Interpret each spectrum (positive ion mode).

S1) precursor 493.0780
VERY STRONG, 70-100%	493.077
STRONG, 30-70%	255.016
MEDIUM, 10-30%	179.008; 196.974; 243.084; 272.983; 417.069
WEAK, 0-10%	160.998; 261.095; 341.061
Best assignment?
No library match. Ranked ion formulas (unconfirmed): C23H19ClN2NaO7+, score 0.11. Retention time: 181 s.

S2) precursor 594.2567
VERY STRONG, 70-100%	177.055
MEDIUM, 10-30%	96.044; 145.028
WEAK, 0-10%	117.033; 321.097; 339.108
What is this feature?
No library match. Ranked ion formulas (unconfirmed): C29H40NO12+, score 0.28. Small ions: 96.044 C5H6NO+. Retention time: 179 s.

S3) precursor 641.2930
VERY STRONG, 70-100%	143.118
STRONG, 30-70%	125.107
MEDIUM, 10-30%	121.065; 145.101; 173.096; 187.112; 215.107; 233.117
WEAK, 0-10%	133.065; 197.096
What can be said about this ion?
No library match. Ranked ion formulas (unconfirmed): C30H45N2O13+, score 0.37. Small ions: 145.101 C11H13+, 143.118 C7H15N2O+, 125.107 C7H13N2+, 121.065 C8H9O+. Retention time: 181 s.

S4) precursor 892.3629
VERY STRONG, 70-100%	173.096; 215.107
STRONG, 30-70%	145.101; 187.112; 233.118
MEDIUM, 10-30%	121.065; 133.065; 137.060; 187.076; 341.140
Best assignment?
Best ion formula, uncertain: C43H58NO19+. A better scan would help confirm this. (p = 0.71). Retention time: 196 s.
Peak formulas, by exact mass: m/z 121.065 C8H9O+; m/z 133.065 C9H9O+; m/z 137.060 C8H9O2+; m/z 145.101 C11H13+; m/z 173.096 C12H13O+; m/z 187.076 C12H11O2+; m/z 187.112 C13H15O+; m/z 215.107 C14H15O2+; m/z 233.118 C14H17O3+; m/z 341.140 C23H19NO2+•

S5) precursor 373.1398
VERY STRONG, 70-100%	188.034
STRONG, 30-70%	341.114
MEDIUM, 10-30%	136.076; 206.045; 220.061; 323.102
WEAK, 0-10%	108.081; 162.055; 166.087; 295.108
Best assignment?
Likely formula C19H20N2O6 ([M+H]+, ion C19H21N2O6+). (p = 0.75). Retention time: 185 s.
Peak formulas, by exact mass: m/z 108.081 C7H10N+; m/z 136.076 C8H10NO+; m/z 162.055 C9H8NO2+; m/z 166.087 C9H12NO2+; m/z 188.034 C10H6NO3+; m/z 206.045 C10H8NO4+; m/z 220.061 C11H10NO4+; m/z 295.108 C17H15N2O3+; m/z 323.102 C18H15N2O4+; m/z 341.114 C18H17N2O5+

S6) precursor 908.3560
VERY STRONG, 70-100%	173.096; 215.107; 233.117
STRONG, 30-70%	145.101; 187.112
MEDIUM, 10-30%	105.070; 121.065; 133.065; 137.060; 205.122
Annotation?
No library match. No confident formula. Small ions: 145.101 C11H13+, 121.065 C8H9O+, 105.070 C8H9+. Retention time: 188 s.

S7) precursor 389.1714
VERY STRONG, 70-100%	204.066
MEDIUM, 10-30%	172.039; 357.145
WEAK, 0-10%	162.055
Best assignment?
Likely formula C20H24N2O6 ([M+H]+, ion C20H25N2O6+). (p = 0.74). Retention time: 181 s.
Peak formulas, by exact mass: m/z 172.039 C10H6NO2+; m/z 204.066 C11H10NO3+; m/z 357.145 C19H21N2O5+

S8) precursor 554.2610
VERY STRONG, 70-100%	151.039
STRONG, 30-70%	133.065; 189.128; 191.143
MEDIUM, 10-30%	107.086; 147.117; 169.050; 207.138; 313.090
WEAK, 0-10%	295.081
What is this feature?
Likely formula C27H36O11 ([M+NH4]+, ion C27H40NO11+). A better scan would help confirm this. (p = 0.81). Retention time: 180 s.
Candidates for C27H36O11 [M+NH4]+, with the chance of each: COc1cc(C(=O)OCC2OC(OC(C)C=CC3(O)C(C)=CC(=O)CC3(C)C)C(O)C(O)C2O)ccc1O (in silico) 0.10; COc1cc(C(=O)OCC2OC(OC(C)C=CC3C4(C)COC3(C)CC(=O)C4)C(O)C(O)C2O)ccc1O (in silico) 0.03; other 0.87
Peak formulas, by exact mass: m/z 107.086 C8H11+; m/z 133.065 C9H9O+; m/z 147.117 C11H15+; m/z 151.039 C8H7O3+; m/z 169.050 C8H9O4+; m/z 189.128 C13H17O+; m/z 191.143 C13H19O+; m/z 207.138 C13H19O2+; m/z 295.081 C14H15O7+; m/z 313.090 C14H17O8+

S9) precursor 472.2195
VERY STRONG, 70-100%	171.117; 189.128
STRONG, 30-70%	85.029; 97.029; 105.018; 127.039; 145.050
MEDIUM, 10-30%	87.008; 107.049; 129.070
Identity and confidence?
Best ion formula, uncertain: C22H34NO10+. (p = 0.68). Retention time: 193 s.
Peak formulas, by exact mass: m/z 85.029 C4H5O2+; m/z 87.008 C3H3O3+; m/z 97.029 C5H5O2+; m/z 105.018 C3H5O4+; m/z 107.049 C7H7O+; m/z 127.039 C6H7O3+; m/z 129.070 C10H9+; m/z 145.050 C6H9O4+; m/z 171.117 C13H15+; m/z 189.128 C13H17O+

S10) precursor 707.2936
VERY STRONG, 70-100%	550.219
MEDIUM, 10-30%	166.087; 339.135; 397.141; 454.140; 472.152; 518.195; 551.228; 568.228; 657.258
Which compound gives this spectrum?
Likely formula C36H42N4O11 ([M+H]+, ion C36H43N4O11+). (p = 0.76). Retention time: 190 s.
Peak formulas, by exact mass: m/z 166.087 C9H12NO2+; m/z 339.135 C19H19N2O4+; m/z 397.141 C21H21N2O6+; m/z 454.140 C26H20N3O5+; m/z 550.219 C29H32N3O8+; m/z 551.228 C31H35O9+; m/z 568.228 C29H34N3O9+; m/z 657.258 C35H37N4O9+

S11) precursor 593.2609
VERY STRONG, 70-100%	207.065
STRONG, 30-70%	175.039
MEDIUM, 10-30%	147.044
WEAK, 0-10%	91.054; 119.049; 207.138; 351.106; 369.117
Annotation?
Best ion formula, uncertain: C30H41O12+. (p = 0.84). Retention time: 193 s.
Peak formulas, by exact mass: m/z 119.049 C8H7O+; m/z 147.044 C9H7O2+; m/z 175.039 C10H7O3+; m/z 207.065 C11H11O4+; m/z 207.138 C13H19O2+; m/z 351.106 C17H19O8+

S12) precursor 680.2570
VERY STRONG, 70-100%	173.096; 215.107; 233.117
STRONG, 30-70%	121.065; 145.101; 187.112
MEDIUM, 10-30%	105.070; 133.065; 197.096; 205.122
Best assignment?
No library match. Ranked ion formulas (unconfirmed): C32H42NO15+, score 0.47. Small ions: 145.101 C11H13+, 121.065 C8H9O+, 105.070 C8H9+. Retention time: 196 s.

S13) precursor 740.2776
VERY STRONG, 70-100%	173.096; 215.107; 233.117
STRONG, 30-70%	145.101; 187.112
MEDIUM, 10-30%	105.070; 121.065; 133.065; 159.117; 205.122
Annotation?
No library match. Ranked ion formulas (unconfirmed): C34H46NO17+, score 0.79. Top candidate: [M+NH4]+ of C34H42O17. Under C34H46NO17+: assigned ions: 233.117 C14H17O3+, 215.107 C14H15O2+, 205.122 C13H17O2+, 187.112 C13H15O+, 173.096 C12H13O+, 159.117 C12H15+, 145.101 C11H13+, 133.065 C9H9O+, 121.065 C8H9O+, 105.070 C8H9+. Retention time: 197 s.

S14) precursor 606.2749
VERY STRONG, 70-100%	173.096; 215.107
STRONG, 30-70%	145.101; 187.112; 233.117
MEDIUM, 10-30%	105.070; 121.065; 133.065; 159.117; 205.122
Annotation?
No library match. Ranked ion formulas (unconfirmed): C27H44NO14+, score 0.56. Top candidate: [M+NH4]+ of C27H40O14. Under C27H44NO14+: fragment formulas: 233.117 C14H17O3+, 215.107 C14H15O2+, 205.122 C13H17O2+, 187.112 C13H15O+, 173.096 C12H13O+, 159.117 C12H15+, 145.101 C11H13+, 133.065 C9H9O+, 121.065 C8H9O+, 105.070 C8H9+. Retention time: 197 s.

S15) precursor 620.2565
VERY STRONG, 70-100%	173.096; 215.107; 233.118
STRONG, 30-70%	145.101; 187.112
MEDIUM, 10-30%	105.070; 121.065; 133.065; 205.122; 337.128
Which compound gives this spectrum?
Likely formula C27H38O15 ([M+NH4]+, ion C27H42NO15+). (p = 0.73). Retention time: 189 s.
Peak formulas, by exact mass: m/z 105.070 C8H9+; m/z 121.065 C8H9O+; m/z 133.065 C9H9O+; m/z 145.101 C11H13+; m/z 173.096 C12H13O+; m/z 187.112 C13H15O+; m/z 205.122 C13H17O2+; m/z 215.107 C14H15O2+; m/z 233.118 C14H17O3+; m/z 337.128 C17H21O7+

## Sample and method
Source: Cucumis melo
Mass spectrometer: Q Exactive
Run details: treatment: Bacillus FZB42; material: leaf 3
Project: bacterized plants
Repository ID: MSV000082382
